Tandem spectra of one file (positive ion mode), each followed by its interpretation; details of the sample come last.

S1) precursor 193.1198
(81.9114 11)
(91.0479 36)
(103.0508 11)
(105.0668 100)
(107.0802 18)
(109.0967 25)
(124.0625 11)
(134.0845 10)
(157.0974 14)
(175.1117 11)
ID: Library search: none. No confident formula. Losses from the precursor: 2 H2O to 157.0974. Elutes at 14.9 min.

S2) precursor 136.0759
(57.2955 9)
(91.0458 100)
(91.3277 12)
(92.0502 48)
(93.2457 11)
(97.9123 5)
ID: Best ion formula, uncertain: C8H10NO+. Some main peaks are unassigned, so the spectrum may be mixed. Elutes at 14.9 min.

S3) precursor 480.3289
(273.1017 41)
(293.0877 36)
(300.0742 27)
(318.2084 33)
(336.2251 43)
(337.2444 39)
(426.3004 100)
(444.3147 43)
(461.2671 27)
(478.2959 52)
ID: Best ion formula, uncertain: C27H46NO6+. This scan alone may not settle the call. Some main peaks are unassigned, so the spectrum may be mixed. Elutes at 14.9 min.

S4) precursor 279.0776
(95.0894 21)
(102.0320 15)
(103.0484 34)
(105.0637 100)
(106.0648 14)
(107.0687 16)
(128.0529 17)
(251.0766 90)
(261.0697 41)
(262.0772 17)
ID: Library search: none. No confident formula. Fragments with one fitting formula: 107.0687 C4H11O3+, 103.0484 C3H7N2O2+. Elutes at 15.0 min.

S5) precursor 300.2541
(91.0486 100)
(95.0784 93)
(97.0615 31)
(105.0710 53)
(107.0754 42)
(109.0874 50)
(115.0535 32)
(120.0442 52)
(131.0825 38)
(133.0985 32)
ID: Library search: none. No confident formula. Elutes at 15.0 min.

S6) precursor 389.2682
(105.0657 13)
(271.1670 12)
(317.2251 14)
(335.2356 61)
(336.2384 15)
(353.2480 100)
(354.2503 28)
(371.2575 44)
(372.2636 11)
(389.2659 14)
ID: Ion C24H37O4+, likely [M+H]+ of C24H36O4; structure open. Likely class: Steroids and steroid derivatives. Elutes at 15.0 min.
Peaks: 271.1670 = C18H23O2+; 317.2251 = C24H29+ (loss of H8O4); 335.2356 = C24H31O+ (loss of 3 H2O); 353.2480 = C24H33O2+ (loss of 2 H2O); 371.2575 = C24H35O3+ (loss of H2O); 389.2659 = precursor

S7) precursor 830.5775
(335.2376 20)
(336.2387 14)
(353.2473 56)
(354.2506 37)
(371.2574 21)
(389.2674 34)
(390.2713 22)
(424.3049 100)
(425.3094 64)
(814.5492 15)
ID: Best ion formula, uncertain: C48H80NO10+. This ion alone may not settle the call. Elutes at 15.1 min.
Peaks: 335.2376 = C24H31O+; 336.2387 = C16H34NO6+; 353.2473 = C24H33O2+; 354.2506 = C16H36NO7+; 371.2574 = C24H35O3+; 389.2674 = C24H37O4+; 814.5492 = C47H76NO10+ (loss of CH4)

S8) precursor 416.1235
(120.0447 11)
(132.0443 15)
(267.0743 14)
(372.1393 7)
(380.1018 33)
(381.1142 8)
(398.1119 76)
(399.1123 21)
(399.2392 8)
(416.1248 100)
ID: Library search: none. No confident formula. Losses from the precursor: H2O to 398.1119, 2 H2O to 380.1018. Elutes at 15.1 min.

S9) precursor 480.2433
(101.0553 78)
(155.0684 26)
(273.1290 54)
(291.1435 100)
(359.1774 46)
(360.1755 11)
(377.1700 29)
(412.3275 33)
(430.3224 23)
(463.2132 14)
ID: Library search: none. No confident formula. Losses from the precursor: NH3 to 463.2132. Elutes at 15.1 min.

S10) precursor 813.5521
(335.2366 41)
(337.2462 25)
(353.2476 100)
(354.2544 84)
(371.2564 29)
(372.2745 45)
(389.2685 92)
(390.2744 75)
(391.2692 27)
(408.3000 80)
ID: Best ion formula, uncertain: C48H77O10+. Elutes at 15.1 min.
Peaks: 335.2366 = C24H31O+; 353.2476 = C24H33O2+; 371.2564 = C24H35O3+; 389.2685 = C24H37O4+; 391.2692 = C20H39O7+

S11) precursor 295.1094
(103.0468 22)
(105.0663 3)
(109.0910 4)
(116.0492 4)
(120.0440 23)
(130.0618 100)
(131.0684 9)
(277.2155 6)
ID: Ion C17H15N2O3+, likely [M+H]+ of C17H14N2O3; structure open. Elutes at 15.2 min.

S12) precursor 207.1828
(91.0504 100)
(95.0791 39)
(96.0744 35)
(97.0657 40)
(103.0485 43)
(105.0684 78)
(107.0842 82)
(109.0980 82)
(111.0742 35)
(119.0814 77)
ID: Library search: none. No confident formula. Elutes at 15.2 min.

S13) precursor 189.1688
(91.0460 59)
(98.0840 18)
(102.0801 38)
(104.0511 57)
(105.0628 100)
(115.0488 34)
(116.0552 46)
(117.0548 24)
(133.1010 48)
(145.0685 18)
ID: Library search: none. No confident formula. Elutes at 15.2 min.

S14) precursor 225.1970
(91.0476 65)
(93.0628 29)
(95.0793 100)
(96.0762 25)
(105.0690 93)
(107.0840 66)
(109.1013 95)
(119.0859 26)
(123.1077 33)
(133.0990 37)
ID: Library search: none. No confident formula. Elutes at 15.2 min.

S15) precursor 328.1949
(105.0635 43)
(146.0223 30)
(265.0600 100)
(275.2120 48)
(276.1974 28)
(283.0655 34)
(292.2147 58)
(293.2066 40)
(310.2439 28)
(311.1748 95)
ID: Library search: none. No confident formula. Losses from the precursor: HCl to 292.2147. Elutes at 15.2 min.

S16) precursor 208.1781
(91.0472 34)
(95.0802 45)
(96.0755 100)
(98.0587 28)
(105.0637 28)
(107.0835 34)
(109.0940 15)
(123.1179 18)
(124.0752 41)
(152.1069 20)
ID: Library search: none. No confident formula. Elutes at 15.2 min.

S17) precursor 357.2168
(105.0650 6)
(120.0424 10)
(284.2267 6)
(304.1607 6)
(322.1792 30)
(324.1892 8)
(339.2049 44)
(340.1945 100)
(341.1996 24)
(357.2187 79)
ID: Best ion formula, uncertain: C21H29N2O3+. This scan alone may not settle the call. Elutes at 15.3 min.
Structure candidates for C21H25NO3 [M+NH4]+, most likely first: nalmefene, C=C1CCC2(O)C3Cc4ccc(O)c5c4C2(CCN3CC2CC2)C1O5: 0.16; other: 0.84
Peaks: 105.0650 = C3H9N2O2+; 322.1792 = C21H24NO2+ (loss of H2O + NH3); 339.2049 = C21H27N2O2+ (loss of H2O); 340.1945 = C21H26NO3+ (loss of NH3); 357.2187 = precursor

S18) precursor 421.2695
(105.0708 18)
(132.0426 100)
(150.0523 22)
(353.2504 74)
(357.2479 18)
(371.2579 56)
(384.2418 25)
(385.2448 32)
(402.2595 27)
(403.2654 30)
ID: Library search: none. No confident formula. Losses from the precursor: 2 H2O to 385.2448. Elutes at 15.4 min.

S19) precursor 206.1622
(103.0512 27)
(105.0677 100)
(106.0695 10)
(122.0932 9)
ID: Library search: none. No confident formula. Elutes at 15.4 min.

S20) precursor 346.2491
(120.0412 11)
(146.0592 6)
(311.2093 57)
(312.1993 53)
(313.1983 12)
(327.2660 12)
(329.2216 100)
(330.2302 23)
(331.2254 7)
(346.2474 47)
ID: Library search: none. Formula candidates: C20H32N3O2+ (score 0.82, explains 53%). If right, neutral C20H31N3O2, [M+H]+. Assuming C20H32N3O2+: main product ions: 329.2216 C20H29N2O2+, 311.2093 C20H27N2O+, 146.0592 C9H8NO+. Losses from the precursor: NH3 to 329.2216, H2O + NH3 to 311.2093. Elutes at 15.5 min.

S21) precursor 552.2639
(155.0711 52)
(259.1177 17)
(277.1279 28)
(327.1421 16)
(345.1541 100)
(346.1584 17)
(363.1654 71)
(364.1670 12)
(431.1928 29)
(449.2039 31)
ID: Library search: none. Formula candidates: C31H38NO8+ (score 0.17, explains 98%). Elutes at 15.5 min.

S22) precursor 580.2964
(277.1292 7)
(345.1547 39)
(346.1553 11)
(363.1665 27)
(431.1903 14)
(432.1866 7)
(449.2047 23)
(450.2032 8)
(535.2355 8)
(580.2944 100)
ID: Ion C26H46NO13+, likely [M+NH4]+ of C26H42O13; structure open. Elutes at 15.5 min.
Structure candidates for C26H42O13 [M+NH4]+, most likely first: CCOC(=O)CC(C)OC(=O)CC(C)OC(=O)CC(C)OC(=O)CC(C)OC(=O)CC(C)OC(=O)CC(C)O (in silico): 0.18; other: 0.82
Peaks: 277.1292 = C12H21O7+; 345.1547 = C16H25O8+; 363.1665 = C16H27O9+; 431.1903 = C20H31O10+; 432.1866 = C19H30NO10+; 449.2047 = C20H33O11+; 535.2355 = C24H39O13+ (loss of C2H7N); 580.2944 = precursor

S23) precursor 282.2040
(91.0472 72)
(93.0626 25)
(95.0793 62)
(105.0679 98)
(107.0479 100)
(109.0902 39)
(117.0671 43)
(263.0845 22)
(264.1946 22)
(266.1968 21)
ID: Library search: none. No confident formula. Losses from the precursor: H2O to 264.1946. Elutes at 15.6 min.

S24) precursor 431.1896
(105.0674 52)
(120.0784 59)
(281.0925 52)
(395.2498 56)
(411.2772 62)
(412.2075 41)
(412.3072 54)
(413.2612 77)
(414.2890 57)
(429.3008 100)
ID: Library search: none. No confident formula. Elutes at 15.6 min.

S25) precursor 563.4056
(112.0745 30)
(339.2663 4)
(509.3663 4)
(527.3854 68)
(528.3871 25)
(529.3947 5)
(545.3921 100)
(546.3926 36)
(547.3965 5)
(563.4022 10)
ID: Ion C32H55N2O6+, likely [M+H]+ of C32H54N2O6; structure open. Likely class: Steroids and steroid derivatives. Elutes at 15.7 min.
Structure candidates for C32H54N2O6 [M+H]+, most likely first: CC(=O)NC(CCCCNC1CCC2(C)C(C1)CC(O)C1C2CCC2(C)C(C(C)CCC(=O)O)CCC12)C(=O)O: 0.12; CC(=O)NC(CCCCNC(=O)CCC(C)C1CCC2C3C(O)CC4CC(O)CCC4(C)C3CCC12C)C(=O)O (in silico): 0.04; other: 0.84
Peaks: 112.0745 = C6H10NO+; 527.3854 = C32H51N2O4+ (loss of 2 H2O); 545.3921 = C32H53N2O5+ (loss of H2O); 563.4022 = precursor

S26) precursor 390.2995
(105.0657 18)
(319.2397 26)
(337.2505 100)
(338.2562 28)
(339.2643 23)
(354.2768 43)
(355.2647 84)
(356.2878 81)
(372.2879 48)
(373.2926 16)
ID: Best ion formula, uncertain: C24H40NO3+. This ion alone may not settle the call. Elutes at 15.7 min.
Peaks: 319.2397 = C24H31+ (loss of H9NO3); 337.2505 = C24H33O+ (loss of 2 H2O + NH3); 354.2768 = C24H36NO+ (loss of 2 H2O); 355.2647 = C24H35O2+ (loss of H2O + NH3); 372.2879 = C24H38NO2+ (loss of H2O)

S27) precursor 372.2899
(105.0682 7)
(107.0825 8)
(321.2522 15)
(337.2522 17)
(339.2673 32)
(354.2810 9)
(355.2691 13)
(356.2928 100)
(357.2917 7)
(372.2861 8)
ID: Best ion formula, uncertain: C24H38NO2+. May be an in-source fragment. Elutes at 15.8 min.

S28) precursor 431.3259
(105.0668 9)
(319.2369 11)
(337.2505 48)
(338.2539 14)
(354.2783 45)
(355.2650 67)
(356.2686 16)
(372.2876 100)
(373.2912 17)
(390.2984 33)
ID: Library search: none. Formula candidates: C26H43N2O3+ (score 0.17, explains 74%). Elutes at 15.8 min.

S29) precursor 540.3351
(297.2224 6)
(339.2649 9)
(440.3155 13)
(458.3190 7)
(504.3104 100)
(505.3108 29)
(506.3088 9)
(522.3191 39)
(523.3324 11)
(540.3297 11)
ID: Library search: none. No confident formula. Losses from the precursor: H2O to 522.3191, 2 H2O to 504.3104. Elutes at 15.8 min.

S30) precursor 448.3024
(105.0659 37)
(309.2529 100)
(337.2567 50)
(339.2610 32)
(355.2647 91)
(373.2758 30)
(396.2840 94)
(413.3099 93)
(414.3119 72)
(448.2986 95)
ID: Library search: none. No confident formula. Losses from the precursor: H2S to 414.3119. Elutes at 15.9 min.

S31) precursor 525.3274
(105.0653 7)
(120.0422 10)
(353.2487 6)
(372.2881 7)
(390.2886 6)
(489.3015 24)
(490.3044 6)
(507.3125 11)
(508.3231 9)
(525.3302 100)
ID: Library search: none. No confident formula. Losses from the precursor: H2O to 507.3125, 2 H2O to 489.3015. Elutes at 15.9 min.

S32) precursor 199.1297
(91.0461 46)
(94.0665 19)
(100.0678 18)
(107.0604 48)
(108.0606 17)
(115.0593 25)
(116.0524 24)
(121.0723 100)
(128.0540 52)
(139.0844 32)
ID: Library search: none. No confident formula. Fragments with one fitting formula: 94.0665 C6H8N+. Elutes at 15.9 min.

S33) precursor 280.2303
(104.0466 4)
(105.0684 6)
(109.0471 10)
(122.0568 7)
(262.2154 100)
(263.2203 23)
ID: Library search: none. Formula candidates: C17H30NO2+ (score 0.24, explains 40%). Elutes at 16.0 min.

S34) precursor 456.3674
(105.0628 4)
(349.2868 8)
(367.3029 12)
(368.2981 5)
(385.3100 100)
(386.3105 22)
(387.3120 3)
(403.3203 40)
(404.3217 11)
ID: [M+NH4]+ of C26H46O5; probably CC(CCC(O)CCO)C1CCC2C3C(O)CC4CC(O)CCC4(C)C3CC(O)C12C or a near isomer. Likely class: Steroids and steroid derivatives. Elutes at 16.0 min.
Structure candidates for C26H46O5 [M+NH4]+, most likely first: CC(O)C(O)CCC(C)C1CCC2C3C(O)CC4CC(O)CCC4(C)C3CC(O)C12C: 0.25; CC(CCC(O)CCO)C1CCC2C3C(O)CC4CC(O)CCC4(C)C3CC(O)C12C: 0.22; CC(CC(O)CCCO)C1CCC2C3C(O)CC4CC(O)CCC4(C)C3CC(O)C12C: 0.03; other: 0.50
Peaks: 367.3029 = C26H39O+ (loss of H11NO4); 368.2981 = C25H38NO+ (loss of CH12O4); 385.3100 = C26H41O2+ (loss of H9NO3); 403.3203 = C26H43O3+ (loss of 2 H2O + NH3)

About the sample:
The study covers: Salinispora, Pseudomonas stutzeri, Pseudomonas plecoglossicida, Bacillus velezensis
Instrument: micrOTOF-Q II
Preparation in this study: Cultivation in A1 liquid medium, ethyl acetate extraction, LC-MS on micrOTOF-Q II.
Material: culture extract
Extract: ethyl acetate
Medium: A1 liquid medium
Dataset: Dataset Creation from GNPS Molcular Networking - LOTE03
Tags: Marine, Bacteria
Accession: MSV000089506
